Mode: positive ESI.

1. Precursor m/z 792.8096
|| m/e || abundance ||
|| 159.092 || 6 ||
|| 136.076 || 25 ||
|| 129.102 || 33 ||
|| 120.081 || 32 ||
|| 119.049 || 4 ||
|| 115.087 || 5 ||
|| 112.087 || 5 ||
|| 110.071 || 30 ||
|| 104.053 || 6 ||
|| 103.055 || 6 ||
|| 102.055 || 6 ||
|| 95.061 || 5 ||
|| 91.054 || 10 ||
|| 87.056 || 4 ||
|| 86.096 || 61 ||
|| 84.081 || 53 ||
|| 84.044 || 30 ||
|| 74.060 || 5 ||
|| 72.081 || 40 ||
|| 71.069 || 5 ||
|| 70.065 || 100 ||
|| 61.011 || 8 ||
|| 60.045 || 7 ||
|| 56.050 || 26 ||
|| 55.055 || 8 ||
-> By mass alone: 86.096 C5H12N+, 84.081 C5H10N+, 84.044 C4H6NO+, 72.081 C4H10N+, 70.065 C4H8N+. Retention 4.8 min.

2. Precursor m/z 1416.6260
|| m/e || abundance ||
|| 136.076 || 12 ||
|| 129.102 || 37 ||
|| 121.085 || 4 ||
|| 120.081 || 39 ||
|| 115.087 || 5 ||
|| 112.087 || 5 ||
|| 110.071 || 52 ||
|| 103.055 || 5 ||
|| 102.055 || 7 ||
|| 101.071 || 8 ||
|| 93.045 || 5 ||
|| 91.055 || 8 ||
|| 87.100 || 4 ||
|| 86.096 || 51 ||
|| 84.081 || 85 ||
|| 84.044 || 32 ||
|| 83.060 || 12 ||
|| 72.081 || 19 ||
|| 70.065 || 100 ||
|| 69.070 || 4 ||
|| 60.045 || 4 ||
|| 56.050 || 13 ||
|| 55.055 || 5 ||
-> By mass alone: 110.071 C5H8N3+, 86.096 C5H12N+, 84.081 C5H10N+, 84.044 C4H6NO+, 70.065 C4H8N+. Retention 4.8 min.

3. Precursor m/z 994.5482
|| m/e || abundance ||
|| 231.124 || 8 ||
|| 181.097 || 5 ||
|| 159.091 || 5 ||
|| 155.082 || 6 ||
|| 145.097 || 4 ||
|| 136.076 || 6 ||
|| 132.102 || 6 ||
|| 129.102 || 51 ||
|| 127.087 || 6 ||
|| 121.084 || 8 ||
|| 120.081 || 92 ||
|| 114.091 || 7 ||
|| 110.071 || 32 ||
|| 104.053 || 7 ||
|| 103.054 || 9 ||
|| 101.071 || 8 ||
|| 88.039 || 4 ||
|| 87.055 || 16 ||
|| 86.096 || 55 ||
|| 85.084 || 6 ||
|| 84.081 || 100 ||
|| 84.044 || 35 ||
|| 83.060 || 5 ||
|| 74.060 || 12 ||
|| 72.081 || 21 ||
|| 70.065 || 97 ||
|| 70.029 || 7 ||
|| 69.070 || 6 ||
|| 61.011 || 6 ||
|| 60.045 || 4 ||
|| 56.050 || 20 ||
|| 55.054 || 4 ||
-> By mass alone: 110.071 C5H8N3+, 86.096 C5H12N+, 84.081 C5H10N+, 84.044 C4H6NO+, 70.065 C4H8N+. Retention 4.6 min.

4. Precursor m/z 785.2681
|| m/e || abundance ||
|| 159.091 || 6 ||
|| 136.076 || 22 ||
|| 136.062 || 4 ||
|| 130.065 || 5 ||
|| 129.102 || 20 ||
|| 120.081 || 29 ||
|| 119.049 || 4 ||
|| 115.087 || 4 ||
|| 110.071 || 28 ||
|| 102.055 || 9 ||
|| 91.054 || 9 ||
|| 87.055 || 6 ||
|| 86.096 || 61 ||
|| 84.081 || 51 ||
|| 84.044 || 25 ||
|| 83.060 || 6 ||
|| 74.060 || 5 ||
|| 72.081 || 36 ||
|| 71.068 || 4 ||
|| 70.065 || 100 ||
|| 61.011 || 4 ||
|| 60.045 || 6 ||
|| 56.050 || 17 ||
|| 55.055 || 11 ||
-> By mass alone: 110.071 C5H8N3+, 86.096 C5H12N+, 84.081 C5H10N+, 72.081 C4H10N+, 70.065 C4H8N+. Retention 4.8 min.

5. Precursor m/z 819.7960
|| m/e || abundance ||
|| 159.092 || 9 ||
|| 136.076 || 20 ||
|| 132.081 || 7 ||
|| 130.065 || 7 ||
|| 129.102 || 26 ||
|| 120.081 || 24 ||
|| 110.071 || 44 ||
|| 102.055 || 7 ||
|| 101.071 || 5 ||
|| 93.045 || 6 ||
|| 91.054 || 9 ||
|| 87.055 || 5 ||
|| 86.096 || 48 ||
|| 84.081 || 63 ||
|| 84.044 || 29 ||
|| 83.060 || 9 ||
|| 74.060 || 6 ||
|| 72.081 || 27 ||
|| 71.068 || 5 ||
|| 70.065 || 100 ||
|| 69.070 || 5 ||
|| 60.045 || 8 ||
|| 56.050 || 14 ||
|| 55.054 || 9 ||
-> By mass alone: 110.071 C5H8N3+, 86.096 C5H12N+, 84.081 C5H10N+, 84.044 C4H6NO+, 70.065 C4H8N+. Retention 4.8 min.

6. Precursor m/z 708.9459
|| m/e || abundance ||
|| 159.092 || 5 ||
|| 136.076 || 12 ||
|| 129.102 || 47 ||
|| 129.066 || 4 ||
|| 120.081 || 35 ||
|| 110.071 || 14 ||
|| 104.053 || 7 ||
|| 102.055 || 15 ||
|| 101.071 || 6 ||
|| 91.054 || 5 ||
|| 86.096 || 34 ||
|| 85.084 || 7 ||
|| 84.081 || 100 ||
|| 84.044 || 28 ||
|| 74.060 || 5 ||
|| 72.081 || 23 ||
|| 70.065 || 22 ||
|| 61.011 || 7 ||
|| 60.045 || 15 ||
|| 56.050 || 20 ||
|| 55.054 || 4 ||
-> By mass alone: 86.096 C5H12N+, 84.081 C5H10N+, 84.044 C4H6NO+, 72.081 C4H10N+, 70.065 C4H8N+. Retention 4.5 min.

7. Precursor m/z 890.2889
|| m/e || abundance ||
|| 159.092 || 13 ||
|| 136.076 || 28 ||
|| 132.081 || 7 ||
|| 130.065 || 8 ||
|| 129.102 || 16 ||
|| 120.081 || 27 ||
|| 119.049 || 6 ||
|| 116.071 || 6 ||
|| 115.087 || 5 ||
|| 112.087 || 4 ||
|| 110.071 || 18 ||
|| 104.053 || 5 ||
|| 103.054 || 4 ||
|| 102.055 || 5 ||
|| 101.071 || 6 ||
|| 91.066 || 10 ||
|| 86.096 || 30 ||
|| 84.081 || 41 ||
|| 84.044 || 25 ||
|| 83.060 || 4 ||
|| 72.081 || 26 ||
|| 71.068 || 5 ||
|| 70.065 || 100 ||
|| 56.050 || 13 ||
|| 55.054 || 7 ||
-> By mass alone: 136.076 C8H10NO+, 86.096 C5H12N+, 84.081 C5H10N+, 72.081 C4H10N+, 70.065 C4H8N+. Retention 4.6 min.

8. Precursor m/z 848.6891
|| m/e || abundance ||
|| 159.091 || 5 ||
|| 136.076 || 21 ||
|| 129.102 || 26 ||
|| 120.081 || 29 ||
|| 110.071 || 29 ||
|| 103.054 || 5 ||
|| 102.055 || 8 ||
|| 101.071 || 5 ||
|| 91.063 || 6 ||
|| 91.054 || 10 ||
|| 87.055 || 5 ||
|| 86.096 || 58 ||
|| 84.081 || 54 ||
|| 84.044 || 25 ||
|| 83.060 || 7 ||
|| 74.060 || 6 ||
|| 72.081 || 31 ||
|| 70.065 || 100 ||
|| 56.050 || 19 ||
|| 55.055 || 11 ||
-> By mass alone: 110.071 C5H8N3+, 86.096 C5H12N+, 84.081 C5H10N+, 72.081 C4H10N+, 70.065 C4H8N+. Retention 4.8 min.

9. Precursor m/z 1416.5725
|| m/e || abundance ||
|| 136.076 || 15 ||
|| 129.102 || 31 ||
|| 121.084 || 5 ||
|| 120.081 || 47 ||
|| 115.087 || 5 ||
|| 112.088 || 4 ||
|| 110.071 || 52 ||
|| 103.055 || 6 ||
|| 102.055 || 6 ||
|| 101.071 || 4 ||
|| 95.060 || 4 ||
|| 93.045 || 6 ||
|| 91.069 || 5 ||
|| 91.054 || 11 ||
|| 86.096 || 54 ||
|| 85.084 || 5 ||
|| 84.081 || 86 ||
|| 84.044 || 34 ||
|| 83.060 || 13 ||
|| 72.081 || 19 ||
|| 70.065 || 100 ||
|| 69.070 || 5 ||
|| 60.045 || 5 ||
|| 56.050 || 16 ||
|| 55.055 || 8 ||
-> By mass alone: 110.071 C5H8N3+, 86.096 C5H12N+, 84.081 C5H10N+, 84.044 C4H6NO+, 70.065 C4H8N+. Retention 4.8 min.

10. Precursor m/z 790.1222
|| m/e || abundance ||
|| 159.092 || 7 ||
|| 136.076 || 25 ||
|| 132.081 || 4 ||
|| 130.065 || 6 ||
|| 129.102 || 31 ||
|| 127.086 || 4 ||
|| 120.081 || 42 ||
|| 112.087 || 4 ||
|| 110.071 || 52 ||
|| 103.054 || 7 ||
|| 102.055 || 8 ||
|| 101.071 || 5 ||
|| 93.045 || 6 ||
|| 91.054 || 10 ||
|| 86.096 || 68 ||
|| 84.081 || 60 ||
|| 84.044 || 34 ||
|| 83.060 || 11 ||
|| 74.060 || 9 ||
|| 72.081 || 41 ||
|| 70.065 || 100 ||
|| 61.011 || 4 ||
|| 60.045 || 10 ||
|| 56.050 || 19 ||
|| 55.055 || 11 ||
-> By mass alone: 110.071 C5H8N3+, 86.096 C5H12N+, 84.081 C5H10N+, 72.081 C4H10N+, 70.065 C4H8N+. Retention 4.8 min.

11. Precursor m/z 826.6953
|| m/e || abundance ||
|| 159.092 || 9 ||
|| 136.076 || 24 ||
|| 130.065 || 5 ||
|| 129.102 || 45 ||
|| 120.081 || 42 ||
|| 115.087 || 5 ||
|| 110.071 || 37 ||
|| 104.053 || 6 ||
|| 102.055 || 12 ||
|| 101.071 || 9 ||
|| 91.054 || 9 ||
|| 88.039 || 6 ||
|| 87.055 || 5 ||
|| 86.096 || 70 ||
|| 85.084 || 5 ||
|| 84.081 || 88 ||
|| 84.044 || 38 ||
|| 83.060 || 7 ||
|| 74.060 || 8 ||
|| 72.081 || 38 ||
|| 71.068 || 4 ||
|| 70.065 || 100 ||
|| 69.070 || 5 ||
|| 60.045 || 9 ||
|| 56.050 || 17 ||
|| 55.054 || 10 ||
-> By mass alone: 86.096 C5H12N+, 84.081 C5H10N+, 84.044 C4H6NO+, 72.081 C4H10N+, 70.065 C4H8N+. Retention 4.8 min.

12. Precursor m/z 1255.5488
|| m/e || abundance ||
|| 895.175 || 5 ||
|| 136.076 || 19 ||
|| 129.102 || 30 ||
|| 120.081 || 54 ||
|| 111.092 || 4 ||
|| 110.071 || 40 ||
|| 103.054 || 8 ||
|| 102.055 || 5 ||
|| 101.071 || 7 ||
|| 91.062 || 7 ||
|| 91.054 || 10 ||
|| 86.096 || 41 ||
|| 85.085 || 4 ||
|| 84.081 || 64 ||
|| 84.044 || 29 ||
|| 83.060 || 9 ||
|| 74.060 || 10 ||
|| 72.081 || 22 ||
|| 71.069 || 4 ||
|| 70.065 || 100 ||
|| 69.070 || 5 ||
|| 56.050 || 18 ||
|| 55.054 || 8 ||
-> By mass alone: 110.071 C5H8N3+, 86.096 C5H12N+, 84.081 C5H10N+, 84.044 C4H6NO+, 70.065 C4H8N+. Retention 4.8 min.

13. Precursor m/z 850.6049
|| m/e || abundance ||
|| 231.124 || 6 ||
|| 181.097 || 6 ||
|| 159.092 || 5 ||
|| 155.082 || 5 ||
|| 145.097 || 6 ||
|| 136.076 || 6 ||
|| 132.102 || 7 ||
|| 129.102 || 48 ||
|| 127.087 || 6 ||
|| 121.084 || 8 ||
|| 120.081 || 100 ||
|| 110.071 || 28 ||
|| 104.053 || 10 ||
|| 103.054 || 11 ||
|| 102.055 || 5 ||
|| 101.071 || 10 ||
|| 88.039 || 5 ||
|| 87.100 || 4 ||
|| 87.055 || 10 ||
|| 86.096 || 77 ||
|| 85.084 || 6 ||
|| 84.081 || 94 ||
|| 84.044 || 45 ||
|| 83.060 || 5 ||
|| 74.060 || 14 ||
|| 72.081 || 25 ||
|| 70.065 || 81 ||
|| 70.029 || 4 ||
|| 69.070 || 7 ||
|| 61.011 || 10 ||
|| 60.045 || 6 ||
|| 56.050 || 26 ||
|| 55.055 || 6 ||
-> By mass alone: 110.071 C5H8N3+, 86.096 C5H12N+, 84.081 C5H10N+, 84.044 C4H6NO+, 70.065 C4H8N+. Retention 4.6 min.

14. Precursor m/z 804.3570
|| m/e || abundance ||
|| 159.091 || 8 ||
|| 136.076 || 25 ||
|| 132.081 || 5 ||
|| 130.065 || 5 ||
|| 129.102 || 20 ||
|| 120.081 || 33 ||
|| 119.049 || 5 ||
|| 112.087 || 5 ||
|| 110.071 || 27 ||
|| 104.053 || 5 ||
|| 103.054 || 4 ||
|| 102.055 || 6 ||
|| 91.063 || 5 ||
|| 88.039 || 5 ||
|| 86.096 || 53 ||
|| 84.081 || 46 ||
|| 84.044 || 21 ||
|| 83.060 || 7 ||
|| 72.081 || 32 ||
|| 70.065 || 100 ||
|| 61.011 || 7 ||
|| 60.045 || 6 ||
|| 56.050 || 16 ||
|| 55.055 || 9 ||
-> By mass alone: 110.071 C5H8N3+, 86.096 C5H12N+, 84.081 C5H10N+, 72.081 C4H10N+, 70.065 C4H8N+. Retention 4.8 min.

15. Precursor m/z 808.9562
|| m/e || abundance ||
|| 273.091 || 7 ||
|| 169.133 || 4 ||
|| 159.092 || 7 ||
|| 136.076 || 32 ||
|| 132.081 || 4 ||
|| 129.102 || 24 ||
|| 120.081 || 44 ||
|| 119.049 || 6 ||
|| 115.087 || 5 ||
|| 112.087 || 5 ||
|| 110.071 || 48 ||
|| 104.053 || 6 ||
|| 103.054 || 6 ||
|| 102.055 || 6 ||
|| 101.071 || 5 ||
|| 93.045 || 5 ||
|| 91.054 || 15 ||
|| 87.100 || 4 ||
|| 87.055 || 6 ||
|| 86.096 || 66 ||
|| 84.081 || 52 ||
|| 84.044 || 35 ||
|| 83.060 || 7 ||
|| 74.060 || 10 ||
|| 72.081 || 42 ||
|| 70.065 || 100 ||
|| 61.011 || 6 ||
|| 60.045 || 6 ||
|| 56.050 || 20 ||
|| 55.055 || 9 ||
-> By mass alone: 110.071 C5H8N3+, 86.096 C5H12N+, 84.081 C5H10N+, 72.081 C4H10N+, 70.065 C4H8N+. Retention 4.8 min.

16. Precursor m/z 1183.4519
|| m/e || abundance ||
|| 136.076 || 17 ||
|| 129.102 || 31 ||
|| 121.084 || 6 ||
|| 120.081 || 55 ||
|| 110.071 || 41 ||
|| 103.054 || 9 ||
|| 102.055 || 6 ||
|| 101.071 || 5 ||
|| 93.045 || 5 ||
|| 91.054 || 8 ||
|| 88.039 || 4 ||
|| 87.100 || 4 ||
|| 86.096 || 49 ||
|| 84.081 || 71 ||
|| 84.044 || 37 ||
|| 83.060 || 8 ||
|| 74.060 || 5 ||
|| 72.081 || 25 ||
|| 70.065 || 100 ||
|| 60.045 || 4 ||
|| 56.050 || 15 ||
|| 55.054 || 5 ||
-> By mass alone: 110.071 C5H8N3+, 86.096 C5H12N+, 84.081 C5H10N+, 84.044 C4H6NO+, 70.065 C4H8N+. Retention 4.9 min.

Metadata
Species: Mus musculus
Instrument: Q Exactive
Study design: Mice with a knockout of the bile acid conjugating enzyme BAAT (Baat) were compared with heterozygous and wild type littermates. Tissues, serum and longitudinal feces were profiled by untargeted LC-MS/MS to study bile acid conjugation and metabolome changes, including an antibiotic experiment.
Sample: extract: 70% methanol; material: liver
Dataset: BAAT knockout mouse metabolome
Keywords: Mouse, bile acid, BAAT
